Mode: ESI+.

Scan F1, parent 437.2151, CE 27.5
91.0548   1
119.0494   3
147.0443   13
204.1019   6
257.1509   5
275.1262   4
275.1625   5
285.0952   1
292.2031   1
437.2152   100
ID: Neutral losses: C6H10O5 to 275.1625, C6H12O6 to 257.1509. Fragments with one fitting formula: 91.0548 C7H7+.

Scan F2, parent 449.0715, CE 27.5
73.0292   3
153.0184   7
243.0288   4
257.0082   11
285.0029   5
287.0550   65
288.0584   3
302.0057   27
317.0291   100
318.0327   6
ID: Tentatively COc1c(O)cc2c(=O)oc3c(O)c(OC4OCC(O)C(O)C4O)cc4c(=O)oc1c2c34 or a related isomer (C20H16O12, [M+H]+). Likely class: Tannins.
Annotated peaks: 153.0184: C7H5O4+; 243.0288: C13H7O5+; 287.0550: C15H11O6+; 317.0291: C15H9O8+
Possible structures for C20H16O12 [M+H]+ (probability): COc1c(O)cc2c(=O)oc3c(O)c(OC4OCC(O)C(O)C4O)cc4c(=O)oc1c2c34: 25%; other: 75%

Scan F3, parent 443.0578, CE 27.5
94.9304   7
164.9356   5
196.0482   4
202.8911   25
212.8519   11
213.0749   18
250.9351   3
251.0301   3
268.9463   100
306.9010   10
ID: Likely inorganic or metal-containing ion.

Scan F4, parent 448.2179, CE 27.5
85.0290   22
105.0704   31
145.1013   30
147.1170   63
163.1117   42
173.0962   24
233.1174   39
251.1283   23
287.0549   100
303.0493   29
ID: Ion C20H34NO10+, likely [M+NH4]+ of C20H30O10; structure open.
Annotated peaks: 85.0290: C4H5O2+; 105.0704: C8H9+; 145.1013: C11H13+; 147.1170: C11H15+; 163.1117: C11H15O+; 173.0962: C12H13O+; 233.1174: C14H17O3+; 251.1283: C14H19O4+
Possible structures for C20H30O10 [M+NH4]+ (probability): CC(C=CC(=O)O)=CC=CCC(OC1OC(CO)C(O)C(O)C1O)C(C)CC(=O)O: 44%; other: 56%

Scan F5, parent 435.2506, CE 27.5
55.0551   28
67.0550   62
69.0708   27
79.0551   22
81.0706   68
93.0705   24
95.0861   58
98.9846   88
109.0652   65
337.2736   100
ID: Neutral losses: H3PO4 to 337.2736. Fragments with one fitting formula: 109.0652 C7H9O+, 95.0861 C7H11+, 93.0705 C7H9+.

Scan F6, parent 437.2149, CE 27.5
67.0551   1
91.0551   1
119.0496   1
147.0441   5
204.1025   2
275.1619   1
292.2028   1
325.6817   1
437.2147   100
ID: Neutral losses: C6H10O5 to 275.1619.

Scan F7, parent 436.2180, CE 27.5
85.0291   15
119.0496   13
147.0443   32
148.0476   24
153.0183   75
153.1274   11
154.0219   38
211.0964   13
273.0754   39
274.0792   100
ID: Ion formula probably C19H34NO10+.

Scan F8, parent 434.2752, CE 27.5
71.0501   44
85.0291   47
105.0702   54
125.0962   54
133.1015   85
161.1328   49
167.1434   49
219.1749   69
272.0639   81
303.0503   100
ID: Ion C21H40NO8+, likely [M+NH4]+ of C21H36O8; structure open.
Annotated peaks: 71.0501: C4H7O+; 85.0291: C4H5O2+; 105.0702: C8H9+; 125.0962: C8H13O+; 133.1015: C10H13+; 161.1328: C12H17+; 167.1434: C11H19O+; 219.1749: C15H23O+
Possible structures for C21H36O8 [M+NH4]+ (probability): Dendroside E, CC1CCC(O)(COC2OC(CO)C(O)C(O)C2O)C2CCC3C(C12)C3(C)CO: 5%; C=C1CCC(O)C2C(C)CC(C(C)(C)O)C(OC3OC(CO)C(O)C(O)C3O)C12: 4%; CC1C(=O)CCC2(O)CCC(C(C)(C)OC3OC(CO)C(O)C(O)C3O)CC12C: 4%; C=C(C)C1CC2C(C)(CCC(O)C2(C)OC2OC(CO)C(O)C(O)C2O)CC1O: 4%; other: 83%

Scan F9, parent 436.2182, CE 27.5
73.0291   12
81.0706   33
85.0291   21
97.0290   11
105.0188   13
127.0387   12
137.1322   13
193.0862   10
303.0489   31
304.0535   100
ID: Ion C19H34NO10+, likely [M+NH4]+ of C19H30O10; structure open. Some main peaks are unassigned, so the spectrum may be mixed.

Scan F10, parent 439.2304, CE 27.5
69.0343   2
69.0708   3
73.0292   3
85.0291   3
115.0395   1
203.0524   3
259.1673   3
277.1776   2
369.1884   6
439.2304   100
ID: Ion formula probably C21H36NaO8+.
Annotated peaks: 69.0343: C4H5O+; 69.0708: C5H9+; 73.0292: C3H5O2+; 85.0291: C4H5O2+; 115.0395: C5H7O3+; 203.0524: C6H12NaO6+; 259.1673: C15H24NaO2+; 277.1776: C15H26NaO3+; 369.1884: C17H30NaO7+ loss of C4H6O; 439.2304: C21H36NaO8+ precursor

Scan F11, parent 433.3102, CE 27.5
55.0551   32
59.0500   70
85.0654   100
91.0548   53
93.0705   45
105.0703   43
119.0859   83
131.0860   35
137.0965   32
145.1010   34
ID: Ion formula probably C30H41O2+. Likely class: Prenol lipids.
Annotated peaks: 55.0551: C4H7+; 59.0500: C3H7O+; 85.0654: C5H9O+; 91.0548: C7H7+; 93.0705: C7H9+; 105.0703: C8H9+; 119.0859: C9H11+; 131.0860: C10H11+; 137.0965: C9H13O+; 145.1010: C11H13+
Possible structures for C30H42O3 [M+H-H2O]+ (probability): CC(C=CC=C(C)C=CC1=C(C)CC(O)CC1(C)C)=CC=CC=C(C)C=CC(=O)C(C)(C)O: 6%; CC(C=CC=C(C)C=CC12OC1(C)CC(O)CC2(C)C)=CC=CC=C(C)C=CC=C(C)CO (in silico): 5%; other: 89%

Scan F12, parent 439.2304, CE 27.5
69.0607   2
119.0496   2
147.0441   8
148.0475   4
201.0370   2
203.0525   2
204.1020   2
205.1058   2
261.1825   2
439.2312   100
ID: Unknown.

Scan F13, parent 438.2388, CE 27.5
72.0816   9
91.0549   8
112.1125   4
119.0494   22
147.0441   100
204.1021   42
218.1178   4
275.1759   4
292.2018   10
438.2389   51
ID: Tentatively Dicoumaroyl Spermidine, O=C(C=Cc1ccc(O)cc1)NCCCCNCCCNC(=O)C=Cc1ccc(O)cc1 (C25H31N3O4, [M+H]+).
Annotated peaks: 72.0816: C4H10N+; 91.0549: C7H7+; 119.0494: C8H7O+; 147.0441: C9H7O2+; 204.1021: C12H14NO2+; 275.1759: C16H23N2O2+; 292.2018: C16H26N3O2+; 438.2389: C25H32N3O4+ precursor
Possible structures for C25H31N3O4 [M+H]+ (probability): Dicoumaroyl Spermidine, O=C(C=Cc1ccc(O)cc1)NCCCCNCCCNC(=O)C=Cc1ccc(O)cc1: 52%; O=C1CC(c2ccc(O)cc2)NCCCN(C(=O)C=Cc2ccc(O)cc2)CCCCN1: 9%; O=C1CC(c2ccc(O)cc2)NCCCCN(C(=O)C=Cc2ccc(O)cc2)CCCN1 (in silico): 3%; other: 36%

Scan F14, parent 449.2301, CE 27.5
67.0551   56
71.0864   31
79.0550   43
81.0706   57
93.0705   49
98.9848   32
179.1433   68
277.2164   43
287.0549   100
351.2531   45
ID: Neutral losses: H3PO4 to 351.2531. Fragments with one fitting formula: 93.0705 C7H9+.

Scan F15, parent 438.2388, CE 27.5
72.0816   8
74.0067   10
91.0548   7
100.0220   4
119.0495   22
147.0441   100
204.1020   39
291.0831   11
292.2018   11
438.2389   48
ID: Tentatively Dicoumaroyl Spermidine, O=C(C=Cc1ccc(O)cc1)NCCCCNCCCNC(=O)C=Cc1ccc(O)cc1 (C25H31N3O4, [M+H]+).
Annotated peaks: 72.0816: C4H10N+; 91.0548: C7H7+; 119.0495: C8H7O+; 147.0441: C9H7O2+; 204.1020: C12H14NO2+; 292.2018: C16H26N3O2+; 438.2389: C25H32N3O4+ precursor
Possible structures for C25H31N3O4 [M+H]+ (probability): Dicoumaroyl Spermidine, O=C(C=Cc1ccc(O)cc1)NCCCCNCCCNC(=O)C=Cc1ccc(O)cc1: 51%; O=C1CC(c2ccc(O)cc2)NCCCN(C(=O)C=Cc2ccc(O)cc2)CCCCN1: 9%; O=C1CC(c2ccc(O)cc2)NCCCCN(C(=O)C=Cc2ccc(O)cc2)CCCN1 (in silico): 3%; other: 37%

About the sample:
Organism listed for the study: Persicaria chinensis
Instrument: Q Exactive
Project: Reference metabolome of Persicaria chinensis, several tissues, redundant spectra removed
